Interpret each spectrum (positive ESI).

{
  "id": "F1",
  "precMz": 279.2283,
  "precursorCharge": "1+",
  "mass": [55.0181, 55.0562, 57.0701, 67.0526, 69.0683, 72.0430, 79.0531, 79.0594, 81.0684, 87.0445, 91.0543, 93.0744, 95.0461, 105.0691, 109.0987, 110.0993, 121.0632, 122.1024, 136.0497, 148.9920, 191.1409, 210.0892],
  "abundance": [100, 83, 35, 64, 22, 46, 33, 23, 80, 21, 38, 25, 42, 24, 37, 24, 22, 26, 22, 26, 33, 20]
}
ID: Ion formula C18H31O2+; adduct and structure open. This scan alone may not settle the call. Much of the strong signal is not assigned to this ion. RT = 212 s

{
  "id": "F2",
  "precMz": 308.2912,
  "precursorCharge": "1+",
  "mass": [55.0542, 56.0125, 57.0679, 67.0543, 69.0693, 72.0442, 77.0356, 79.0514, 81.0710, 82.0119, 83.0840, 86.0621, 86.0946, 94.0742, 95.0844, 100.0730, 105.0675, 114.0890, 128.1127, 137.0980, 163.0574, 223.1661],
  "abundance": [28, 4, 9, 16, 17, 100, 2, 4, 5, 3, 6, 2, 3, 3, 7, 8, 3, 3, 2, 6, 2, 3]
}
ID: A weak lead: FA 18:2 amide of dimethylamine, C20H37NO, [M+H]+. RT = 213 s.
Fragment ions: 95.0844: C7H11+; 83.0840: C6H11+; 81.0710: C6H9+; 72.0442: C3H6NO+; 69.0693: C5H9+; 67.0543: C5H7+; 55.0542: C4H7+

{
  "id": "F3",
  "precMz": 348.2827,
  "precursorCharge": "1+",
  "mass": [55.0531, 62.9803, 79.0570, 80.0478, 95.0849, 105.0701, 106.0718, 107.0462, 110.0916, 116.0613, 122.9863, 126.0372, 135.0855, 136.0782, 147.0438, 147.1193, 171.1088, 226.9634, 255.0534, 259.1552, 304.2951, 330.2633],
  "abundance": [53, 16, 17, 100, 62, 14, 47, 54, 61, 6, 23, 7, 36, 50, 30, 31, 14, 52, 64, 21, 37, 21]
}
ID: Precursor loses CO2 to 304.2951. Small ions: 105.0701 C8H9+, 55.0531 C4H7+. Formula: undetermined. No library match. RT = 213 s

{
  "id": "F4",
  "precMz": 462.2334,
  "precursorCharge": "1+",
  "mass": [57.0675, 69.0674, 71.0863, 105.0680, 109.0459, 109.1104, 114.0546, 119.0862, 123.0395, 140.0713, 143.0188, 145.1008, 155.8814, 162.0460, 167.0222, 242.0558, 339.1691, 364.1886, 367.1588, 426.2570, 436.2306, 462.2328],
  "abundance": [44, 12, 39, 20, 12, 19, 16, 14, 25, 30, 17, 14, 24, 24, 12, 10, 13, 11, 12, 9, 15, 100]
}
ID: Precursor loses HCl to 426.2570. Small ions: 119.0862 C9H11+, 71.0863 C5H11+. Formula: undetermined. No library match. RT = 217 s

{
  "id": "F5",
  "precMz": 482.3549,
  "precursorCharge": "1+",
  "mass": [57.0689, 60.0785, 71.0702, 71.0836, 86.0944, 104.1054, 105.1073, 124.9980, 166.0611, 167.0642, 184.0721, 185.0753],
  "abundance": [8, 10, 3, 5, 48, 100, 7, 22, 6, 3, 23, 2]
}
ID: Probably LPC O-16:0, C24H52NO6P, as [M+H]+. This scan alone may not settle the call. RT = 220 s.
Fragment ions: 184.0721: C5H15NO4P+; 166.0611: C5H13NO3P+; 104.1054: C5H14NO+; 57.0689: C4H9+

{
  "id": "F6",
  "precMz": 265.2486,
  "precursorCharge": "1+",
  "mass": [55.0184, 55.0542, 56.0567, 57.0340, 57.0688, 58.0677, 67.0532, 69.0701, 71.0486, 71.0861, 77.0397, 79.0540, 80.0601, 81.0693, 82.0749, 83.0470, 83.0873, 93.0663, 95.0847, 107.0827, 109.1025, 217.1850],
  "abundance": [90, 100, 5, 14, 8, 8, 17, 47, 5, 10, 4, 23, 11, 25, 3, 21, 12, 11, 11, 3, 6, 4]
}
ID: Small ions: 71.0861 C5H11+, 57.0688 C4H9+, 57.0340 C3H5O+, 55.0542 C4H7+, 55.0184 C3H3O+. Formula: undetermined. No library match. RT = 223 s

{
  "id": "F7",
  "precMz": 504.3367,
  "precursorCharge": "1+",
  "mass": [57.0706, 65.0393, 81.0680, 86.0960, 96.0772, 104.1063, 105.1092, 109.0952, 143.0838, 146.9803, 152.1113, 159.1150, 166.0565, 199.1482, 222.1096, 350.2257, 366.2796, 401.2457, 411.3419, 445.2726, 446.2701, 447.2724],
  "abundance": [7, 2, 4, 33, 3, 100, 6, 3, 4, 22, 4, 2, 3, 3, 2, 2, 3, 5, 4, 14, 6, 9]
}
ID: A weak lead: LPC O-16:0, C24H52NO6P, [M+Na]+. RT = 223 s.
Fragment ions: 445.2726: C21H43NaO6P+; 146.9803: C2H5NaO4P+; 104.1063: C5H14NO+; 86.0960: C5H12N+; 57.0706: C4H9+

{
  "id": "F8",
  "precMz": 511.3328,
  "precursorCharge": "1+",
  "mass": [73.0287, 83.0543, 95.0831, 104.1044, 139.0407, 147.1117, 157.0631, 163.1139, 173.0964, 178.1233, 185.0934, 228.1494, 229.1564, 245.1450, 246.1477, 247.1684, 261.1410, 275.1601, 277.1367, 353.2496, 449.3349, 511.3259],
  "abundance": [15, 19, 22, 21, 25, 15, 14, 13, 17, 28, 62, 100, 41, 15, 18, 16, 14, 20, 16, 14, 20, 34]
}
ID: Small ions: 147.1117 C6H15N2O2+, 73.0287 C3H5O2+. Formula: undetermined. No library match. RT = 229 s

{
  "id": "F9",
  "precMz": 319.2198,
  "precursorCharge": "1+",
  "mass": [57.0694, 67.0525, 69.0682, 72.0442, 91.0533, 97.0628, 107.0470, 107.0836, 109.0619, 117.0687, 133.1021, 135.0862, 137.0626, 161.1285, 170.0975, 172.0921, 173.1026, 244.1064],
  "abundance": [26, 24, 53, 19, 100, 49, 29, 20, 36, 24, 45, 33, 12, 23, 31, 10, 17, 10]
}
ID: Small ions: 133.1021 C10H13+, 72.0442 C3H6NO+, 57.0694 C4H9+. Formula: undetermined. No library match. RT = 231 s

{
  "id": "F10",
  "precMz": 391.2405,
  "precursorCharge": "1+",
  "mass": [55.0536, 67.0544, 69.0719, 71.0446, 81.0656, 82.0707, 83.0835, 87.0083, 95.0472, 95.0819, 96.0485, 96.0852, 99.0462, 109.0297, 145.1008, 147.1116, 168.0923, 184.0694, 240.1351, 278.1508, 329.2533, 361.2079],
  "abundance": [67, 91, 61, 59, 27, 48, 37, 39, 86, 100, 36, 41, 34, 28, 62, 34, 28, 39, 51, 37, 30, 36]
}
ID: Small ions: 147.1116 C6H15N2O2+, 87.0083 C3H3O3+, 67.0544 C5H7+, 55.0536 C4H7+. Formula: undetermined. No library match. RT = 233 s

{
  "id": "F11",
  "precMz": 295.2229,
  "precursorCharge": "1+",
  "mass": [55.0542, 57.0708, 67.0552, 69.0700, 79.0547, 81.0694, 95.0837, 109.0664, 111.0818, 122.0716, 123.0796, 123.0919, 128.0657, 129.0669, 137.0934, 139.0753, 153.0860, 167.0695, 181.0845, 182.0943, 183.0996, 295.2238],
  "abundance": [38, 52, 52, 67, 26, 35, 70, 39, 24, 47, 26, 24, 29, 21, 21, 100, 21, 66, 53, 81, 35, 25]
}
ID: Small ions: 123.0919 C7H11N2+, 79.0547 C6H7+, 69.0700 C5H9+, 67.0552 C5H7+, 57.0708 C4H9+, 55.0542 C4H7+. Formula: undetermined. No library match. RT = 235 s

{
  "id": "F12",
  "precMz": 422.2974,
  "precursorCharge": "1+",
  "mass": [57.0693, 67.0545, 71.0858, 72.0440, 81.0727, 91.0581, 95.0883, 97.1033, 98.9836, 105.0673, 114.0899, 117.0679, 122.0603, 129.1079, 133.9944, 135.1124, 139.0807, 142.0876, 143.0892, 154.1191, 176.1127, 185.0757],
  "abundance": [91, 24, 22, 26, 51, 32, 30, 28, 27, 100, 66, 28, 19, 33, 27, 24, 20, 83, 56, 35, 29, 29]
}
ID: Small ions: 72.0440 C3H6NO+, 71.0858 C5H11+, 67.0545 C5H7+, 57.0693 C4H9+. Formula: undetermined. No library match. RT = 235 s

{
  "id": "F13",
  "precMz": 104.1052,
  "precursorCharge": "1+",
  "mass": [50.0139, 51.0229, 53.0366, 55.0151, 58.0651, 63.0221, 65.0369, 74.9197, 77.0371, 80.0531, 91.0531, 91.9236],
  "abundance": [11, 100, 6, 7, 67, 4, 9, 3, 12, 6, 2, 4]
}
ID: Small ions: 58.0651 C3H8N+. Formula: undetermined. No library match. RT = 237 s

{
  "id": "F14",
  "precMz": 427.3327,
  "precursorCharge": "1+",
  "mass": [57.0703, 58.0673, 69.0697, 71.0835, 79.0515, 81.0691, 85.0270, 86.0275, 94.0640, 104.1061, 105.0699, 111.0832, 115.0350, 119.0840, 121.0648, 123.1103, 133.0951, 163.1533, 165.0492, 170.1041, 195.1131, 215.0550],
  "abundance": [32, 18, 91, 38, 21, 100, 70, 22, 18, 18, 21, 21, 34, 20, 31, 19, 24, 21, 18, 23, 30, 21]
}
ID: Small ions: 105.0699 C8H9+, 104.1061 C5H14NO+, 69.0697 C5H9+, 57.0703 C4H9+. Often a marker: 104.1061 (choline); isomers are possible. Formula: undetermined. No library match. RT = 238 s

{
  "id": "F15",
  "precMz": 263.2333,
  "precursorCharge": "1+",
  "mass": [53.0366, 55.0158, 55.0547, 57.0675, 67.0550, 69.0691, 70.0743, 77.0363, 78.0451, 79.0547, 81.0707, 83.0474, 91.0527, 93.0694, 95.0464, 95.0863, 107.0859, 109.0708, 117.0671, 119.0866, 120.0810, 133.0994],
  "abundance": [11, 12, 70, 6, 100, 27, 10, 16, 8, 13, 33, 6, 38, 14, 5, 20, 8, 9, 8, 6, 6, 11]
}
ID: Small ions: 69.0691 C5H9+, 55.0547 C4H7+. Formula: undetermined. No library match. RT = 242 s

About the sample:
Source given for the study: Marine sponges, algae and tunicates
Study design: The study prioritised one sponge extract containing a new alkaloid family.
Material: marine sponge n-BuOH extract
Extract: n-BuOH partition of EtOH extract
Method: UPLC-QTOF MS/MS, Agilent 6545
Project: Marine Specimens Lab
